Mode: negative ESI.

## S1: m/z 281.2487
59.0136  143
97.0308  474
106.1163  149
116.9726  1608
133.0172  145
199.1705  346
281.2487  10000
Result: Best ion formula, uncertain: C18H33O2-. It comes off at 18.2 min. Energy setting: 30.

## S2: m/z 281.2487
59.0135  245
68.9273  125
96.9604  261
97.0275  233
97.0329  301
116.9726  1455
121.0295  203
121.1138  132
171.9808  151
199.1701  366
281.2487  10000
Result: C18H33O2-; most likely C18H34O2 as [M-H]-. No structure assigned. It comes off at 17.7 min. Energy setting: 30.

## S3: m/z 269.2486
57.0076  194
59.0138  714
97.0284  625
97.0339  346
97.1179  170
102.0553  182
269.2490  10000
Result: Best ion formula, uncertain: C17H33O2-. This scan alone may not settle the call. It comes off at 18.0 min. Energy setting: 30.

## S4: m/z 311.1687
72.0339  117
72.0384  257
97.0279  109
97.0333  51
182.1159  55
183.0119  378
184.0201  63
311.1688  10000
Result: C17H27O3S-; most likely C17H28O3S as [M-H]-. No structure assigned. It comes off at 18.0 min. Energy setting: 30.

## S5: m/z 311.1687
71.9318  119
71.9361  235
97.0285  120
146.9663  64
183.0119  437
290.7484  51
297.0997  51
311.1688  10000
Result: [M-H]- of C17H28O3S; a weak lead is 4-undecan-3-ylbenzenesulfonic acid, CCCCCCCCC(CC)c1ccc(S(=O)(=O)O)cc1 or something close to it. Class: Benzene and substituted derivatives. This scan alone may not settle the call. Estimated probability 0.50. It comes off at 17.7 min. Energy setting: 30.
Candidates for C17H28O3S [M-H]-, with the chance of each: 4-undecan-3-ylbenzenesulfonic acid, CCCCCCCCC(CC)c1ccc(S(=O)(=O)O)cc1 0.05 | 4-undecan-2-ylbenzenesulfonic acid, CCCCCCCCCC(C)c1ccc(S(=O)(=O)O)cc1 0.05 | C11-LAS, CCCCCCC(CCCC)c1ccc(S(=O)(=O)O)cc1 0.03 | other 0.87
Peak formulas, by exact mass: 311.1688 precursor | 183.0119 C8H7O3S- | 97.0285 C5H5O2-

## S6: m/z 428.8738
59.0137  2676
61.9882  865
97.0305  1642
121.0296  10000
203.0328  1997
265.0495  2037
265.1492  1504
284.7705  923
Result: Low-mass fragments fit 97.0305 C5H5O2-, 59.0137 C2H3O2-. It comes off at 18.2 min. Energy setting: 30.

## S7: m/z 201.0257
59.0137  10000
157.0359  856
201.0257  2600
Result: Formula candidates: C5H5N4O5- (score 0.41, explains 63%). It comes off at 18.5 min. Energy setting: 30.

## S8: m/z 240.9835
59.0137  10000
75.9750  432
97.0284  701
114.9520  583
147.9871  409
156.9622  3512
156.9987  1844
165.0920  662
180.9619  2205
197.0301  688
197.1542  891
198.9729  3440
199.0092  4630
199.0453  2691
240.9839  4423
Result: Precursor loses C2H2O to 198.9729. The spectrum may be mixed. It comes off at 18.2 min. Energy setting: 30.

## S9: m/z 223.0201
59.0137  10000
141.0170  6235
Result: Likely salt cluster ion: C6H9O6Na2-. Estimated probability 0.97. It comes off at 17.6 min. Energy setting: 30.

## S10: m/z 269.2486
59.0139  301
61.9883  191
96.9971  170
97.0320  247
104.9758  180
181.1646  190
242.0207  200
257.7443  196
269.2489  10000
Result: Best ion formula, uncertain: C17H33O2-. It comes off at 18.4 min. Energy setting: 30.

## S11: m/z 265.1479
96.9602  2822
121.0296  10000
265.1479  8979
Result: Composition C12H25O4S-; not identified further. The spectrum may be mixed. It comes off at 18.3 min. Energy setting: 30.

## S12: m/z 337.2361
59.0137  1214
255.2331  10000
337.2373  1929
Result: Best ion formula, uncertain: C18H34NaO4-. This ion alone may not settle the call. Estimated probability 0.84. It comes off at 17.6 min. Energy setting: 30.
Peak formulas, by exact mass: 337.2373 precursor | 255.2331 C16H31O2- | 59.0137 C2H3O2-

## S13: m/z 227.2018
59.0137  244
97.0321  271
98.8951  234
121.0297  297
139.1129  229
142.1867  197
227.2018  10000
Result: Composition C14H27O2-; not identified further. It comes off at 18.0 min. Energy setting: 30.

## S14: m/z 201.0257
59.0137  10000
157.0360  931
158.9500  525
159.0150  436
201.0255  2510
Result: Formula candidates: C5H5N4O5- (score 0.28, explains 53%). It comes off at 17.7 min. Energy setting: 30.

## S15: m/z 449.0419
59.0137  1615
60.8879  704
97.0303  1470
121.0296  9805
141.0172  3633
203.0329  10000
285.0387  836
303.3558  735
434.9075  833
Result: Low-mass fragments fit 97.0303 C5H5O2-, 59.0137 C2H3O2-. It comes off at 18.4 min. Energy setting: 30.

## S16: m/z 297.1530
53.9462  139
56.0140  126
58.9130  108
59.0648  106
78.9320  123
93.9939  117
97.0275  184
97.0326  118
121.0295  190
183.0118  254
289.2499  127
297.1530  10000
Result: Composition C16H25O3S-; not identified further. This scan alone may not settle the call. It comes off at 17.8 min. Energy setting: 30.

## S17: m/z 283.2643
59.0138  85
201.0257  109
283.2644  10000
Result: Composition C18H35O2-; not identified further. It comes off at 18.3 min. Energy setting: 30.

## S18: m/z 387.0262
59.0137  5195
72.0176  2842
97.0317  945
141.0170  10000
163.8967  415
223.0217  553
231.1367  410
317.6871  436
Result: Likely salt cluster ion: C10H15O10Na4-. Estimated probability 0.85. It comes off at 17.9 min. Energy setting: 30.

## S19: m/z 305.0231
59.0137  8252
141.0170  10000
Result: Likely salt cluster ion: C8H12O8Na3-. Estimated probability 0.96. It comes off at 17.8 min. Energy setting: 30.

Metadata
Source: Mus musculus
Mass spectrometer: Thermo Q Exactive Plus Orbitrap
Strain: N2A Piezo1 knockout cell line
Method: negative ionization, reversed phase lipidomics
Time: 48 hours after transfection
Material: Neuro2A cells
Run details: chromatography: Reversed phase; Agilent InfinityLab Poroshell 120 EC-C18 (100 x 3mm,2.7um)
Data set: Analysis of lipid profiles of N2A-Pz1-KO cells expressing tdTOMATO-vector (mock), TMEM120A, or TMEM120B
Repository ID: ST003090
